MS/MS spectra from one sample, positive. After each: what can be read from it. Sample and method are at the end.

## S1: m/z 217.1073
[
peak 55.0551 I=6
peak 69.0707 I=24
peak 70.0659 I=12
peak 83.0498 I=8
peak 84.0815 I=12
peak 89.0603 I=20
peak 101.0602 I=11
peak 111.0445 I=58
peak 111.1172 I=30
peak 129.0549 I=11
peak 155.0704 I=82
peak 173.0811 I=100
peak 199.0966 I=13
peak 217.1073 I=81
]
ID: Precursor loses H2O to 199.0966. Fragments with one fitting formula: 111.1172 C8H15+, 101.0602 C5H9O2+, 89.0603 C4H9O2+, 84.0815 C5H10N+, 83.0498 C5H7O+, 70.0659 C4H8N+, 69.0707 C5H9+, 55.0551 C4H7+. Commonly read as 89.0603 (polyethylene glycol unit), though other structures fit. Observed at 8.6 min.

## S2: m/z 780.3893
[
peak 70.0659 I=23 (C4H8N+)
peak 72.0816 I=45 (C4H10N+)
peak 74.0608 I=16 (C3H8NO+)
peak 110.0717 I=100 (C5H8N3+)
peak 126.0552 I=16 (C6H8NO2+)
peak 138.0664 I=16 (C6H8N3O+)
peak 209.0925 I=24 (C10H13N2O3+)
peak 225.0985 I=45
peak 227.1028 I=58 (C10H15N2O4+)
peak 235.1193 I=23
peak 243.1091 I=80
peak 326.1717 I=23 (C15H24N3O5+)
peak 340.1620 I=39
peak 437.2153 I=92
]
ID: Ion formula probably C34H54N9O12+. Estimated probability 0.69. Observed at 8.6 min.
Structure candidates for C34H53N9O12 [M+H]+, most likely first: 0.16 CC(=O)NC(C(=O)NC(C(=O)NC(C(=O)N1CCCC1C(=O)N1CCCC1C(=O)NC(Cc1cnc[nH]1)C(=O)NC(CO)C(=O)O)C(C)C)C(C)O)C(C)O (in silico) | 0.84 other

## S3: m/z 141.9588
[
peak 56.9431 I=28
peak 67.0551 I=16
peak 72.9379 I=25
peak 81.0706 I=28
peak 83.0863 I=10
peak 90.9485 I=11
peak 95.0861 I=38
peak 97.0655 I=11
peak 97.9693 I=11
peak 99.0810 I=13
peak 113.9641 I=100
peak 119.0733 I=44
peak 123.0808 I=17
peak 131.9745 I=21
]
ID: Likely iron adduct ion: FeC3H4NO2+. Estimated probability 0.97. Observed at 8.6 min.

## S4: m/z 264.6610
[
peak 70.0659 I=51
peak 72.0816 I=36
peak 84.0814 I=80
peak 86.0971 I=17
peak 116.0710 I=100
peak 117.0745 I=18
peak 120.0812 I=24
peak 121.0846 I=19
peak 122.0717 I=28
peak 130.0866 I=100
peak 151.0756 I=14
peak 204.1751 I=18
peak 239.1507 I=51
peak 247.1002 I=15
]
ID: Not annotated. Observed at 8.6 min.

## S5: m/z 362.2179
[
peak 60.0817 I=15 (C3H10N+)
peak 70.0659 I=16 (C4H8N+)
peak 84.0814 I=8 (C5H10N+)
peak 85.0290 I=20 (C4H5O2+)
peak 86.0970 I=24 (C5H12N+)
peak 95.0860 I=13 (C7H11+)
peak 132.1022 I=7 (C6H14NO2+)
peak 137.0963 I=9 (C9H13O+)
peak 155.1069 I=10 (C9H15O2+)
peak 165.0912 I=41 (C10H13O2+)
peak 183.1018 I=18 (C10H15O3+)
peak 201.1123 I=19 (C10H17O4+)
peak 239.1280 I=37
peak 362.2172 I=100 (C17H32NO7+ (precursor))
]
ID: Likely the lipid CAR 10:1;O3 (C17H31NO7, [M+H]+). Estimated probability 0.87. Observed at 8.6 min.

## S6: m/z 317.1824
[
peak 85.0402 I=100 (C3H5N2O+)
peak 155.1068 I=11 (C9H15O2+)
peak 173.1175 I=13 (C9H17O3+)
]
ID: Ion formula probably C13H25N4O5+. This spectrum alone may not be enough to confirm it. Estimated probability 0.60. Observed at 8.6 min.
Structure candidates for C13H24N4O5 [M+H]+, most likely first: 0.11 CC(=O)NC(C)C(=O)NCC(=O)NC(CCCCN)C(=O)O (in silico) | 0.89 other

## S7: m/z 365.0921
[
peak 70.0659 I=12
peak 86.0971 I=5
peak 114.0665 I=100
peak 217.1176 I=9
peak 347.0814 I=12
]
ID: Precursor loses H2O to 347.0814. Fragments with one fitting formula: 114.0665 C4H8N3O+, 70.0659 C4H8N+. Observed at 8.6 min.

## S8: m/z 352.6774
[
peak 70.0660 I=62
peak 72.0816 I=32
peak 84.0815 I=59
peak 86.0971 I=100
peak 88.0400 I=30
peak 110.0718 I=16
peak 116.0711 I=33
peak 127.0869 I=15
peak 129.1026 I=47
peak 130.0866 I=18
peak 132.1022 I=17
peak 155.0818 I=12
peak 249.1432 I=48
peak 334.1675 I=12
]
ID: Fragments with one fitting formula: 116.0711 C5H10NO2+, 88.0400 C3H6NO2+, 86.0971 C5H12N+, 84.0815 C5H10N+, 72.0816 C4H10N+, 70.0660 C4H8N+. Commonly read as 86.0971 (leucine or isoleucine immonium), 84.0815 (lysine or pipecolate immonium), 70.0660 (proline immonium), though other structures fit. Observed at 8.6 min.

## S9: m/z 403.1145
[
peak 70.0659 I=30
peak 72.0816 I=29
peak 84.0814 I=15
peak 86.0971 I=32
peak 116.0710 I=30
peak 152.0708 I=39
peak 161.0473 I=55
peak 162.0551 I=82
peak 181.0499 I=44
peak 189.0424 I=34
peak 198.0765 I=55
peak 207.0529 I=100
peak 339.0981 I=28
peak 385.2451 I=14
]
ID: Precursor loses CH2O2 + H2O to 339.0981. Fragments with one fitting formula: 116.0710 C5H10NO2+, 86.0971 C5H12N+, 84.0814 C5H10N+, 72.0816 C4H10N+, 70.0659 C4H8N+. Commonly read as 86.0971 (leucine or isoleucine immonium), 84.0814 (lysine or pipecolate immonium), 70.0659 (proline immonium), though other structures fit. Candidate ion formulas, none certain: C19H19N2O8+, score 0.46. Observed at 8.6 min.

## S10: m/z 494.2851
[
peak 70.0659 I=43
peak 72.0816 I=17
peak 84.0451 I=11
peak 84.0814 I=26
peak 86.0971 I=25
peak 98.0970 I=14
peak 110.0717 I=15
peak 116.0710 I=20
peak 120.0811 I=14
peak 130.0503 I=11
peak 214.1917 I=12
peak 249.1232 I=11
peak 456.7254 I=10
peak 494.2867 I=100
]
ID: Ion C28H37N4O4+, likely [M+H]+ of C28H36N4O4; structure open. The selected precursor is its M+1 isotope peak. Estimated probability 0.73. Observed at 8.6 min.

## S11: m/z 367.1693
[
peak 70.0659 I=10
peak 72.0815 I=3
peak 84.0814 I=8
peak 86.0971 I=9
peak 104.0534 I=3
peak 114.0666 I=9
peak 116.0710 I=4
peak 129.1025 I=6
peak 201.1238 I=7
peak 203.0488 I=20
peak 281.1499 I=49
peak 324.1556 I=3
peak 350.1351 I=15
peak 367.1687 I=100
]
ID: Fragments with one fitting formula: 116.0710 C5H10NO2+, 86.0971 C5H12N+, 84.0814 C5H10N+, 72.0815 C4H10N+, 70.0659 C4H8N+. Commonly read as 86.0971 (leucine or isoleucine immonium), 84.0814 (lysine or pipecolate immonium), 70.0659 (proline immonium), though other structures fit. Observed at 8.6 min.

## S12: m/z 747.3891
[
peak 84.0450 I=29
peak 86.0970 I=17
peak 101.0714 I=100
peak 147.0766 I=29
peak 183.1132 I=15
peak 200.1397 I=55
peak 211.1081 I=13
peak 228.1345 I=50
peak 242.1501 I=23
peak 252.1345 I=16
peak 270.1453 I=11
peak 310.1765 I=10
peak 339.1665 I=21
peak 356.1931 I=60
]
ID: Fragments with one fitting formula: 147.0766 C5H11N2O3+, 101.0714 C4H9N2O+, 86.0970 C5H12N+, 84.0450 C4H6NO+. Commonly read as 86.0970 (leucine or isoleucine immonium), 84.0450 (glutamate or glutamine fragment), though other structures fit. Observed at 8.6 min.

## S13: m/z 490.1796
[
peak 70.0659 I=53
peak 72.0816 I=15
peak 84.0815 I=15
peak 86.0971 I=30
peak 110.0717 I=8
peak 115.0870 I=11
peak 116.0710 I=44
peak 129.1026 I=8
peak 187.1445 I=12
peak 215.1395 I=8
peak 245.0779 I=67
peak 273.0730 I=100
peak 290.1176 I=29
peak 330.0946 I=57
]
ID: Fragments with one fitting formula: 116.0710 C5H10NO2+, 115.0870 C5H11N2O+, 86.0971 C5H12N+, 84.0815 C5H10N+, 72.0816 C4H10N+, 70.0659 C4H8N+. Commonly read as 86.0971 (leucine or isoleucine immonium), 84.0815 (lysine or pipecolate immonium), 70.0659 (proline immonium), though other structures fit. Observed at 8.6 min.

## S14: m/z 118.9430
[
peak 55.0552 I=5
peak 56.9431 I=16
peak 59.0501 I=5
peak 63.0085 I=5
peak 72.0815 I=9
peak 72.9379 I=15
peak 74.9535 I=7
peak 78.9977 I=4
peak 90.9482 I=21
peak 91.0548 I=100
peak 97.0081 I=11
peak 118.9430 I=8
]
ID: Likely iron adduct ion: FeCH3O3+. Estimated probability 0.97. Observed at 8.6 min.

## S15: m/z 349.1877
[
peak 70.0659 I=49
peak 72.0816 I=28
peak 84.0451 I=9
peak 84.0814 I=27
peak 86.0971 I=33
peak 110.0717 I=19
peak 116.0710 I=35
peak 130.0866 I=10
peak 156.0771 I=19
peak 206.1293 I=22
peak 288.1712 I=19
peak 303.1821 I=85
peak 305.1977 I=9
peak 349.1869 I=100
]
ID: Precursor loses CO2 to 305.1977, CH2O2 to 303.1821. Candidate ion formulas, none certain: C17H25N4O4+, score 0.67. The first would be C17H24N4O4 as [M+H]+. Under C17H25N4O4+: peaks explained: 305.1977 C16H25N4O2+, 303.1821 C16H23N4O2+, 288.1712 C16H22N3O2+, 206.1293 C11H16N3O+, 156.0771 C6H10N3O2+, 130.0866 C6H12NO2+, 116.0710 C5H10NO2+, 110.0717 C5H8N3+, 86.0971 C5H12N+, 84.0814 C5H10N+, 84.0451 C4H6NO+, 72.0816 C4H10N+, 70.0659 C4H8N+. Observed at 8.7 min.

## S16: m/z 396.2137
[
peak 70.0659 I=12 (C4H8N+)
peak 74.0608 I=6 (C3H8NO+)
peak 84.0815 I=10 (C5H10N+)
peak 86.0971 I=22 (C5H12N+)
peak 101.0714 I=12 (C4H9N2O+)
peak 110.0717 I=6 (C5H8N3+)
peak 116.0710 I=7 (C5H10NO2+)
peak 136.0760 I=6 (C8H10NO+)
peak 143.1182 I=5 (C7H15N2O+)
peak 182.0816 I=5 (C9H12NO3+)
peak 187.1443 I=100 (C9H19N2O2+)
peak 215.1394 I=6 (C10H19N2O3+)
peak 319.1329 I=6
peak 396.2125 I=15 (C19H30N3O6+ (precursor))
]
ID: Ion C19H30N3O6+, likely [M+H]+ of C19H29N3O6; structure open. Class: Polypeptides. Estimated probability 0.98. Observed at 8.7 min.
Structure candidates for C19H29N3O6 [M+H]+, most likely first: 0.27 Thr-Leu-Tyr, CC(C)CC(NC(=O)C(N)C(C)O)C(=O)NC(Cc1ccc(O)cc1)C(=O)O | 0.11 Thr-Ile-Tyr, CCC(C)C(NC(=O)C(N)C(C)O)C(=O)NC(Cc1ccc(O)cc1)C(=O)O | 0.62 other

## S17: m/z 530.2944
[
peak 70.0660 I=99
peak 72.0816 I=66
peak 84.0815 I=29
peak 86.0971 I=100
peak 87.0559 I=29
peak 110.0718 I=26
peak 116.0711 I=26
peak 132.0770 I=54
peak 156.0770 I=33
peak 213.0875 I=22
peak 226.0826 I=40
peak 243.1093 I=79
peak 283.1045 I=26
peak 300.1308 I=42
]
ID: Fragments with one fitting formula: 156.0770 C6H10N3O2+, 116.0711 C5H10NO2+, 87.0559 C3H7N2O+, 86.0971 C5H12N+, 84.0815 C5H10N+, 72.0816 C4H10N+, 70.0660 C4H8N+. Commonly read as 84.0815 (lysine or pipecolate immonium), 70.0660 (proline immonium), though other structures fit. Observed at 8.7 min.

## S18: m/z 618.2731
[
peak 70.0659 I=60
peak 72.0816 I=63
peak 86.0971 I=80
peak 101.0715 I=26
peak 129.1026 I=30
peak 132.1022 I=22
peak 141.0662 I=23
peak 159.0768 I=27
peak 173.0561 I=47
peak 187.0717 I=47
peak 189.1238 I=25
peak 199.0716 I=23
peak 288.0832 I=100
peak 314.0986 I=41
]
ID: Fragments with one fitting formula: 173.0561 C6H9N2O4+, 159.0768 C6H11N2O3+, 141.0662 C6H9N2O2+, 101.0715 C4H9N2O+, 86.0971 C5H12N+, 72.0816 C4H10N+, 70.0659 C4H8N+. Commonly read as 86.0971 (leucine or isoleucine immonium), 70.0659 (proline immonium), though other structures fit. Observed at 8.7 min.

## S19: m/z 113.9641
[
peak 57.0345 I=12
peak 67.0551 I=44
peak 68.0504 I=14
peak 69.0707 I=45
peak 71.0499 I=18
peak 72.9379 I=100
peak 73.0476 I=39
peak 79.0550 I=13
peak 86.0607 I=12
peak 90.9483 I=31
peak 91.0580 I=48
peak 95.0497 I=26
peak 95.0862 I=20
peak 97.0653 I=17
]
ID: No confident match or formula. Observed at 8.7 min.

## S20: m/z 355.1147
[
peak 69.0343 I=11 (C4H5O+)
peak 70.0659 I=9 (C4H8N+)
peak 71.0499 I=9 (C4H7O+)
peak 81.0342 I=23 (C5H5O+)
peak 84.0814 I=7 (C5H10N+)
peak 86.0971 I=7 (C5H12N+)
peak 99.0446 I=16 (C5H7O2+)
peak 116.0710 I=5 (C5H10NO2+)
peak 117.0550 I=5 (C5H9O3+)
peak 221.0558 I=100 (C10H9N2O4+)
peak 308.1974 I=13
peak 309.2016 I=8
peak 319.0932 I=6 (C15H15N2O6+ (loss of 2 H2O))
peak 337.1037 I=40 (C15H17N2O7+ (loss of H2O))
]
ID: Ion C15H19N2O8+, likely [M+H]+ of C15H18N2O8; structure open. This scan alone may not settle the call. Estimated probability 0.86. Observed at 8.7 min.

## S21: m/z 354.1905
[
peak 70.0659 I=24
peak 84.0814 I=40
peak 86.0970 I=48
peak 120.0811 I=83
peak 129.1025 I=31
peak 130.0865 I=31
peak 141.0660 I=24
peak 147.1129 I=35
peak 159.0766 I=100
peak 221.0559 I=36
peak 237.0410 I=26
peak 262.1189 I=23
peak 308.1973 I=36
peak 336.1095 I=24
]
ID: Fragments with one fitting formula: 159.0766 C6H11N2O3+, 147.1129 C6H15N2O2+, 141.0660 C6H9N2O2+, 120.0811 C8H10N+, 86.0970 C5H12N+, 84.0814 C5H10N+, 70.0659 C4H8N+. Commonly read as 120.0811 (phenylalanine immonium), 86.0970 (leucine or isoleucine immonium), 84.0814 (lysine or pipecolate immonium), though other structures fit. Observed at 8.7 min.

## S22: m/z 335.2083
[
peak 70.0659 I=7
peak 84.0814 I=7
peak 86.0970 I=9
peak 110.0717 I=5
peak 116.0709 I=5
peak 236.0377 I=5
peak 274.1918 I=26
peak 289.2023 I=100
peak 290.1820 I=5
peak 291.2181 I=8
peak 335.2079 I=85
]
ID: Candidate ion formulas, none certain: C17H27N4O3+, score 0.71. The first would be C17H26N4O3 as [M+H]+. Under C17H27N4O3+: main product ions: 291.2181 C16H27N4O+, 289.2023 C16H25N4O+, 274.1918 C16H24N3O+, 116.0709 C5H10NO2+, 110.0717 C5H8N3+, 86.0970 C5H12N+, 84.0814 C5H10N+, 70.0659 C4H8N+. Observed at 8.7 min.

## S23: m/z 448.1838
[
peak 70.0659 I=70 (C4H8N+)
peak 72.0816 I=32 (C4H10N+)
peak 84.0814 I=34 (C5H10N+)
peak 85.0403 I=30 (C3H5N2O+)
peak 86.0971 I=84 (C5H12N+)
peak 116.0710 I=27 (C5H10NO2+)
peak 129.0661 I=22 (C5H9N2O2+)
peak 130.0654 I=35 (C9H8N+)
peak 132.0811 I=100 (C9H10N+)
peak 187.0869 I=86 (C11H11N2O+)
peak 187.1443 I=44 (C9H19N2O2+)
peak 216.1140 I=91 (C12H14N3O+)
peak 244.1089 I=39 (C13H14N3O2+)
peak 260.1398 I=22 (C14H18N3O2+)
]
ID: Ion formula probably C20H31KN3O6+. Another ion of the same compound would help confirm this. Estimated probability 0.63. Observed at 8.7 min.

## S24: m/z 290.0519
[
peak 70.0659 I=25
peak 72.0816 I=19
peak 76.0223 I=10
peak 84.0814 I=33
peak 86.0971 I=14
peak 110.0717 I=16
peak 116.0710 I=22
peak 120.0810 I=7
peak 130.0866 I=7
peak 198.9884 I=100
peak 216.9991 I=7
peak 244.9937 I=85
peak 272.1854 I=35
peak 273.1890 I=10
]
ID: Precursor loses C2H7N to 244.9937, C3H9NO2 to 198.9884. Fragments with one fitting formula: 116.0710 C5H10NO2+, 86.0971 C5H12N+, 84.0814 C5H10N+, 72.0816 C4H10N+, 70.0659 C4H8N+. Commonly read as 84.0814 (lysine or pipecolate immonium), 70.0659 (proline immonium), though other structures fit. Observed at 8.7 min.

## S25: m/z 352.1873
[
peak 70.0659 I=9 (C4H8N+)
peak 84.0814 I=10 (C5H10N+)
peak 86.0970 I=38 (C5H12N+)
peak 110.0718 I=5 (C5H8N3+)
peak 116.0710 I=6 (C5H10NO2+)
peak 130.0866 I=5 (C6H12NO2+)
peak 136.0759 I=24 (C8H10NO+)
peak 143.1181 I=100 (C7H15N2O+)
peak 165.0549 I=22 (C9H9O3+)
peak 171.1131 I=12 (C8H15N2O2+)
peak 182.0815 I=34 (C9H12NO3+)
peak 224.0379 I=6
peak 236.0378 I=25
peak 335.1064 I=18
]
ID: [M+H]+ of C17H25N3O5; a weak lead is Gly-Ile-Tyr, CCC(C)C(NC(=O)CN)C(=O)NC(Cc1ccc(O)cc1)C(=O)O or something close to it. Estimated probability 0.52. Observed at 8.7 min.
Structure candidates for C17H25N3O5 [M+H]+, most likely first: 0.20 Gly-Leu-Tyr, CC(C)CC(NC(=O)CN)C(=O)NC(Cc1ccc(O)cc1)C(=O)O | 0.12 Gly-Ile-Tyr, CCC(C)C(NC(=O)CN)C(=O)NC(Cc1ccc(O)cc1)C(=O)O | 0.68 other

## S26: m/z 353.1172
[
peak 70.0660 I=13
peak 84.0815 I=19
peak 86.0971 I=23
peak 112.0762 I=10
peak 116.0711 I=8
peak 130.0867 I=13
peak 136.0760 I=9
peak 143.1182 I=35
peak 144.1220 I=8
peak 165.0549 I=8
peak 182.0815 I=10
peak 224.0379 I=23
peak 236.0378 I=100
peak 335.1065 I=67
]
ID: Precursor loses H2O to 335.1065. Candidate ion formulas, none certain: C16H21N2O5S+, score 0.60. The first would be C16H20N2O5S as [M+H]+. Under C16H21N2O5S+: peaks explained: 335.1065 C16H19N2O4S+, 236.0378 C11H10NO3S+, 224.0379 C10H10NO3S+, 182.0815 C9H12NO3+, 165.0549 C9H9O3+, 143.1182 C7H15N2O+, 136.0760 C8H10NO+, 130.0867 C6H12NO2+, 116.0711 C5H10NO2+, 112.0762 C6H10NO+, 86.0971 C5H12N+, 84.0815 C5H10N+, 70.0660 C4H8N+. Observed at 8.7 min.

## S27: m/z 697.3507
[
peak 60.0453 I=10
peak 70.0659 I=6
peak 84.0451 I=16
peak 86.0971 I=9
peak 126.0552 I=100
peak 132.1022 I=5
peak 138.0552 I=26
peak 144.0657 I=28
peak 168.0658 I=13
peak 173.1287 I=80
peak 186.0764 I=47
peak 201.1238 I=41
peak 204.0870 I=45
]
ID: Fragments with one fitting formula: 144.0657 C6H10NO3+, 86.0971 C5H12N+, 84.0451 C4H6NO+, 70.0659 C4H8N+, 60.0453 C2H6NO+. Commonly read as 84.0451 (glutamate or glutamine fragment), though other structures fit. Observed at 8.7 min.

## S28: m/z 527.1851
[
peak 70.0659 I=30 (C4H8N+)
peak 72.0816 I=10 (C4H10N+)
peak 84.0815 I=11 (C5H10N+)
peak 86.0971 I=18 (C5H12N+)
peak 116.0711 I=12 (C5H10NO2+)
peak 147.0589 I=81 (C5H11N2OS+)
peak 149.0747 I=16 (C5H13N2OS+)
peak 229.1549 I=16 (C11H21N2O3+)
peak 231.0438 I=29
peak 251.0522 I=8
peak 268.0789 I=100
peak 293.0990 I=8
peak 379.1113 I=8
peak 380.1316 I=17 (C14H26N3O5S2+)
]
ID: Ion C19H35N4O9S2+, likely [M+H]+ of C19H34N4O9S2; structure open. Estimated probability 0.78. Observed at 8.8 min.
Structure candidates for C19H34N4O9S2 [M+H]+, most likely first: 0.13 CC(C)(CO)C(O)C(=O)NCCC(=O)NCCSSCC(NC(=O)CCC(N)C(=O)O)C(=O)O (in silico) | 0.87 other

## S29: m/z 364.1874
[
peak 70.0659 I=100 (C4H8N+)
peak 72.0816 I=8 (C4H10N+)
peak 84.0815 I=18 (C5H10N+)
peak 86.0971 I=17 (C5H12N+)
peak 110.0718 I=8 (C5H8N3+)
peak 114.0666 I=14 (C4H8N3O+)
peak 116.0710 I=25 (C5H10NO2+)
peak 120.0812 I=39 (C8H10N+)
peak 122.0274 I=7
peak 129.1026 I=7 (C6H13N2O+)
peak 177.0549 I=7 (C10H9O3+)
peak 199.1081 I=7 (C9H15N2O3+)
peak 217.1178 I=71
peak 221.1288 I=16 (C12H17N2O2+)
]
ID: [M+H]+ of C18H25N3O5; a weak lead is Thr-Phe-Pro, CC(O)C(N)C(=O)NC(Cc1ccccc1)C(=O)N1CCCC1C(=O)O or something close to it. Class: Carboxylic acids and derivatives. Estimated probability 0.51. Observed at 8.8 min.
Structure candidates for C18H25N3O5 [M+H]+, most likely first: 0.41 Thr-Phe-Pro, CC(O)C(N)C(=O)NC(Cc1ccccc1)C(=O)N1CCCC1C(=O)O | 0.04 Pro-Thr-Phe, CC(O)C(NC(=O)C1CCCN1)C(=O)NC(Cc1ccccc1)C(=O)O | 0.03 Phe-Thr-Pro, CC(O)C(NC(=O)C(N)Cc1ccccc1)C(=O)N1CCCC1C(=O)O | 0.52 other

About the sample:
Source: Mus musculus
Acquired on: Q-Exactive
Study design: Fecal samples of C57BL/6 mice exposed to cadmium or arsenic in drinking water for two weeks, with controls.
Medium: drinking water
Time: 2 weeks exposure
Strain: C57BL/6
Method: nanoLC Q-Exactive positive DDA
Material: feces
Title: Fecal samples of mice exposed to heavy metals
